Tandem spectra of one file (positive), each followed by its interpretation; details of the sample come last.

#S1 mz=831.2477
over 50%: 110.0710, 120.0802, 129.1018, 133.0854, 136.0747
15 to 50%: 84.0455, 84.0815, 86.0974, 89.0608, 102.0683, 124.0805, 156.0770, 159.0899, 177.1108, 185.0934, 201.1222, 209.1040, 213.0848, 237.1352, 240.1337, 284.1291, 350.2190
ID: Low-mass fragments fit 120.0802 C8H10N+, 110.0710 C5H8N3+. Possible markers: 120.0802 (phenylalanine immonium), 110.0710 (histidine immonium). Retention time: 287 s.

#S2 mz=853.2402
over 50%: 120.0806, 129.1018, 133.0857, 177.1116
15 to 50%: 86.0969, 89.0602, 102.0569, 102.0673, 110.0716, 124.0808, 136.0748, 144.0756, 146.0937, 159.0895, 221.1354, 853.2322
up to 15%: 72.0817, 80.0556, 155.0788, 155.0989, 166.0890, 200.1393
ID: Low-mass fragments fit 133.0857 C6H13O3+, 120.0806 C8H10N+, 89.0602 C4H9O2+, 86.0969 C5H12N+. Possible markers: 133.0857 (polyethylene glycol unit), 120.0806 (phenylalanine immonium), 89.0602 (polyethylene glycol unit). Retention time: 288 s.

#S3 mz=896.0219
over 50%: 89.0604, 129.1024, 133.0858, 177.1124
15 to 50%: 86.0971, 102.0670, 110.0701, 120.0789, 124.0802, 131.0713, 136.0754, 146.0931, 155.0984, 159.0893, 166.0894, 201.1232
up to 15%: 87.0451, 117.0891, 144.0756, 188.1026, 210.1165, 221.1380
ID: Low-mass fragments fit 136.0754 C8H10NO+, 133.0858 C6H13O3+, 129.1024 C6H13N2O+. Possible markers: 136.0754 (tyrosine immonium), 133.0858 (polyethylene glycol unit). Retention time: 289 s.

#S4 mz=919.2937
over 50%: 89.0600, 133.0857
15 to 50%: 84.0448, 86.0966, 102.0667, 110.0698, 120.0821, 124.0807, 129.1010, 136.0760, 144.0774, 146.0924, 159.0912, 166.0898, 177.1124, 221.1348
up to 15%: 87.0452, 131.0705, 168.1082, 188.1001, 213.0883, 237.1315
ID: Low-mass fragments fit 159.0912 C10H11N2+, 146.0924 C5H12N3O2+, 136.0760 C8H10NO+, 133.0857 C6H13O3+, 131.0705 C6H11O3+, 89.0600 C4H9O2+, 86.0966 C5H12N+, 84.0448 C4H6NO+. Possible markers: 159.0912 (tryptophan immonium), 136.0760 (tyrosine immonium), 133.0857 (polyethylene glycol unit). Retention time: 290 s.

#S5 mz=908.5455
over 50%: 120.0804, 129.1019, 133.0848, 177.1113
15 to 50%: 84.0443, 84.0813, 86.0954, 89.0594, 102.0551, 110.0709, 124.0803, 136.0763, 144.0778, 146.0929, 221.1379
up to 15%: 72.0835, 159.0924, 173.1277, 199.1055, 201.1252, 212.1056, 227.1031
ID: Low-mass fragments fit 136.0763 C8H10NO+, 120.0804 C8H10N+, 110.0709 C5H8N3+, 102.0551 C4H8NO2+, 89.0594 C4H9O2+, 84.0813 C5H10N+, 84.0443 C4H6NO+. Possible markers: 136.0763 (tyrosine immonium), 120.0804 (phenylalanine immonium), 110.0709 (histidine immonium). Retention time: 290 s.

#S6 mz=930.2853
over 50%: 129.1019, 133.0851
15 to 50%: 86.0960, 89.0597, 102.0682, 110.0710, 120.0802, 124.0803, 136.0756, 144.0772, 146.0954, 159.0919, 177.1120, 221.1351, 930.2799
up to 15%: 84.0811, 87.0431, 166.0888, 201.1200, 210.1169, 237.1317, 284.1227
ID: Low-mass fragments fit 159.0919 C10H11N2+, 136.0756 C8H10NO+, 129.1019 C6H13N2O+, 120.0802 C8H10N+, 110.0710 C5H8N3+, 89.0597 C4H9O2+, 86.0960 C5H12N+, 84.0811 C5H10N+. Possible markers: 159.0919 (tryptophan immonium), 136.0756 (tyrosine immonium), 120.0802 (phenylalanine immonium). Retention time: 291 s.

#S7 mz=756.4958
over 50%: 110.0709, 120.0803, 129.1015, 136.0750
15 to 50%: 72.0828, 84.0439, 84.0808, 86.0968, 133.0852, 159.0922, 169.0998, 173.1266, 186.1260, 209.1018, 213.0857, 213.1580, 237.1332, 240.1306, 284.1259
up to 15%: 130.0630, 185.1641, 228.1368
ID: Low-mass fragments fit 120.0803 C8H10N+, 110.0709 C5H8N3+, 86.0968 C5H12N+, 84.0808 C5H10N+, 84.0439 C4H6NO+. Possible markers: 120.0803 (phenylalanine immonium), 110.0709 (histidine immonium), 86.0968 (leucine or isoleucine immonium). Retention time: 294 s.

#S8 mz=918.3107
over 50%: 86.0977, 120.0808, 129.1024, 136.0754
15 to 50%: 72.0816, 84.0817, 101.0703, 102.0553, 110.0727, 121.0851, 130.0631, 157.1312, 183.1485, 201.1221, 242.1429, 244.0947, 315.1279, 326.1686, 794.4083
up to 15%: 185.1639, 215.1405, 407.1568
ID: Low-mass fragments fit 136.0754 C8H10NO+, 129.1024 C6H13N2O+, 120.0808 C8H10N+, 102.0553 C4H8NO2+, 101.0703 C4H9N2O+. Possible markers: 136.0754 (tyrosine immonium), 120.0808 (phenylalanine immonium). Retention time: 310 s.

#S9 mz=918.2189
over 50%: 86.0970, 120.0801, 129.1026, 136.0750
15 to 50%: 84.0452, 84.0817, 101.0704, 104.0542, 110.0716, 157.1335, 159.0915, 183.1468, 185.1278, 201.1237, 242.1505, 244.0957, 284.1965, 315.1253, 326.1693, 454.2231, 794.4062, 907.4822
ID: Low-mass fragments fit 159.0915 C10H11N2+, 157.1335 C8H17N2O+, 129.1026 C6H13N2O+, 120.0801 C8H10N+, 101.0704 C4H9N2O+, 86.0970 C5H12N+. Possible markers: 159.0915 (tryptophan immonium), 120.0801 (phenylalanine immonium), 86.0970 (leucine or isoleucine immonium). Retention time: 312 s.

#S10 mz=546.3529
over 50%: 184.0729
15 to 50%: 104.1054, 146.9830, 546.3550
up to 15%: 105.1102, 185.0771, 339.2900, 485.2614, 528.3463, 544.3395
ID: Probably LPC 20:3, C28H52NO7P, as [M+H]+. Confidence 0.72. Retention time: 374 s.
Annotated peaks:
- 546.3550: precursor
- 528.3463: C28H51NO6P+ (loss of H2O)
- 339.2900: C21H39O3+
- 184.0729: C5H15NO4P+
- 146.9830: C4H4O4P+

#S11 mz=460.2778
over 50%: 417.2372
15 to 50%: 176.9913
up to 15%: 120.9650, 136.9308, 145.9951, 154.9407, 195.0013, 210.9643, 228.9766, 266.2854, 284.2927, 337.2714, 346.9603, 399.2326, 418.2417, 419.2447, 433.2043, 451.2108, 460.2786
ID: Probably LPE O-16:1, C21H44NO6P, as [M+Na]+. Another ion of the same compound would help confirm this. Confidence 0.90. Retention time: 377 s.
Annotated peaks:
- 460.2786: precursor
- 417.2372: C19H39NaO6P+ (loss of C2H5N)
- 337.2714: C19H38NaO3+
- 176.9913: C3H7NaO5P+

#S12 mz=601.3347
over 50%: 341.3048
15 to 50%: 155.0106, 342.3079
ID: Probably LPI 18:0, C27H53O12P, as [M+H]+. Confidence 0.78. Retention time: 388 s.
Annotated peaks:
- 341.3048: C21H41O3+
- 155.0106: C3H8O5P+

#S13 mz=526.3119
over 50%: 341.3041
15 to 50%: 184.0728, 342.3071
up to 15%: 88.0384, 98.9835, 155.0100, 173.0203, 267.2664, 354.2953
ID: Tentatively the lipid LPS 18:0 (C24H48NO9P, [M+H]+). Confidence 0.57. Retention time: 392 s.
Annotated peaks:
- 341.3041: C21H41O3+
- 184.0728: C5H15NO4P+
- 173.0203: C3H10O6P+
- 155.0100: C3H8O5P+
- 98.9835: H4O4P+
- 88.0384: C3H6NO2+

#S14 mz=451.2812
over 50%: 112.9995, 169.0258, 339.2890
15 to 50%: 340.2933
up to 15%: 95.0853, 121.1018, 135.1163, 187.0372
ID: Tentatively CCCCCCCCC=CCCCCCCCC(=O)OCC(O)COP(=O)(O)OC or a related isomer (C22H43O7P, [M+H]+). Confidence 0.61. Retention time: 408 s.
Candidates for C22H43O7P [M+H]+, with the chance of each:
- 0.61 CCCCCCCCC=CCCCCCCCC(=O)OCC(O)COP(=O)(O)OC
- 0.08 CCCCCCCCC=CCCCCCCCC(=O)OC(CO)COP(=O)(O)OC
- 0.31 none of these
Annotated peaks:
- 339.2890: C21H39O3+
- 187.0372: C4H12O6P+
- 169.0258: C4H10O5P+
- 135.1163: C10H15+
- 121.1018: C9H13+
- 112.9995: CH6O4P+
- 95.0853: C7H11+

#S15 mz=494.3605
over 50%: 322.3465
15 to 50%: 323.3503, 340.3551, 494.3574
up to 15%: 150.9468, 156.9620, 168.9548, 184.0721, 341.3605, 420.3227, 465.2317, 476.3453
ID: C25H53NO6P+; most likely C25H52NO6P as [M+H]+. No structure assigned. Class: Glycerophospholipids. This scan alone may not settle the call. Confidence 0.87. Retention time: 434 s.
Annotated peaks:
- 494.3574: precursor
- 420.3227: C22H47NO4P+ (loss of C3H6O2)
- 322.3465: C22H44N+
- 184.0721: C5H15NO4P+

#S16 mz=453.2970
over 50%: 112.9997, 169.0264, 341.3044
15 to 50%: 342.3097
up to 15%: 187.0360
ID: Tentatively CCCCCCCCCCCCCCCCCC(=O)OCC(O)COP(=O)(O)OC or a related isomer (C22H45O7P, [M+H]+). Class: Glycerophospholipids. Confidence 0.67. Retention time: 434 s.
Candidates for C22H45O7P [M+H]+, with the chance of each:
- 0.67 CCCCCCCCCCCCCCCCCC(=O)OCC(O)COP(=O)(O)OC
- 0.03 CCCCCCCCCCCCCCCCCC(=O)OC(CO)COP(=O)(O)OC (in silico)
- 0.30 none of these
Annotated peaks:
- 341.3044: C21H41O3+
- 187.0360: C4H12O6P+
- 169.0264: C4H10O5P+
- 112.9997: CH6O4P+

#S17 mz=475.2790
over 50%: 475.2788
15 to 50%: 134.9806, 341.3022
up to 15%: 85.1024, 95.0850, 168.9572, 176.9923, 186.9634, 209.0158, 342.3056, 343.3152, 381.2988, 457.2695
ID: Ion formula C22H45NaO7P+; adduct and structure open. This scan alone may not settle the call. Retention time: 435 s.

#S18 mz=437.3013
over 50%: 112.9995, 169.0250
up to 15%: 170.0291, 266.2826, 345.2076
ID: Ion formula probably C22H46O6P+. Another ion of the same compound would help confirm this. Confidence 0.56. Retention time: 461 s.
Annotated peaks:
- 169.0250: C4H10O5P+
- 112.9995: CH6O4P+

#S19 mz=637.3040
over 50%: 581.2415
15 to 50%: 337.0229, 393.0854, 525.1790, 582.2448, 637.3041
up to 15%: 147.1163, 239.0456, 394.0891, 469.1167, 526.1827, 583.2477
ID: Ion formula probably C33H51O8P2+. Confidence 0.58. Retention time: 476 s.
Candidates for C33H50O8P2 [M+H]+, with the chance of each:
- 0.47 CC(C)(C)c1ccc(OP2(=O)OCC3(CO2)COP(=O)(Oc2ccc(C(C)(C)C)cc2C(C)(C)C)OC3)c(C(C)(C)C)c1
- 0.53 none of these
Annotated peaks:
- 637.3041: precursor
- 581.2415: C29H43O8P2+ (loss of C4H8)
- 525.1790: C25H35O8P2+
- 469.1167: C21H27O8P2+
- 393.0854: C15H23O8P2+
- 337.0229: C11H15O8P2+
- 239.0456: C11H12O4P+
- 147.1163: C11H15+

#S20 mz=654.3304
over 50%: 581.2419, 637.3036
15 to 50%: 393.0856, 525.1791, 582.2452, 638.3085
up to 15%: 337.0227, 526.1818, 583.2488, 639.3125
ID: Ion formula probably C33H54NO8P2+. The call may need more than this one scan. Confidence 0.67. Retention time: 477 s.
Candidates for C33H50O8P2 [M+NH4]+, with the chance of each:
- 0.34 CC(C)(C)c1ccc(OP2(=O)OCC3(CO2)COP(=O)(Oc2ccc(C(C)(C)C)cc2C(C)(C)C)OC3)c(C(C)(C)C)c1
- 0.66 none of these
Annotated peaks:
- 637.3036: C33H51O8P2+ (loss of NH3)
- 581.2419: C29H43O8P2+ (loss of C4H11N)
- 525.1791: C25H35O8P2+
- 393.0856: C15H23O8P2+
- 337.0227: C11H15O8P2+

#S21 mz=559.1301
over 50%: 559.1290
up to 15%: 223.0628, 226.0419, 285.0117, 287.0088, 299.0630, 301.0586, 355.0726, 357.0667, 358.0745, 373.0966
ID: Likely siloxane background ion. This scan alone may not settle the call. Confidence 0.93. Retention time: 496 s.

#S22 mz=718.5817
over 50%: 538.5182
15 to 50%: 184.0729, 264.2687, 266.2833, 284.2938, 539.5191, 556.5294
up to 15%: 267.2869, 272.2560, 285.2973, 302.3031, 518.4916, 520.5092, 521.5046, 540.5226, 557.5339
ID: Probably HexCer 34:0;O3, C40H79NO9, as [M+H]+. Confidence 0.77. Retention time: 527 s.
Annotated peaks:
- 556.5294: C34H70NO4+
- 538.5182: C34H68NO3+
- 520.5092: C34H66NO2+
- 284.2938: C18H38NO+
- 266.2833: C18H36N+
- 264.2687: C18H34N+
- 184.0729: C9H12O4+•

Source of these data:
Organism: Homo sapiens
Mass spectrometer: impact
Material: intestinal biopsy
Clinical group: inflammatory bowel disease
